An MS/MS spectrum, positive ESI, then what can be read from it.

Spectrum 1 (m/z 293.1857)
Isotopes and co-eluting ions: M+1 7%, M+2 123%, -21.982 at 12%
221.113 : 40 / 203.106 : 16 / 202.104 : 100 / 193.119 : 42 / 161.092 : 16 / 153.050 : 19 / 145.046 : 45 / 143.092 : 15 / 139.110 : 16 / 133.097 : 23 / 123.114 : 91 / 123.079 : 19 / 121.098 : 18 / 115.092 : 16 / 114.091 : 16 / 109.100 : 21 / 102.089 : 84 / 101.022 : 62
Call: Likely multiply charged ion. Another ion of the same compound would help confirm this. RT 371 s. CE 21.

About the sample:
Species: Homo sapiens
Mass spectrometer: Agilent 6550 QTOF
Run details: method: RPLC positive mode; clinical group: unexplained infertility; material: follicular fluid; fertility status: UI; sample source: Follicular fluid
Title: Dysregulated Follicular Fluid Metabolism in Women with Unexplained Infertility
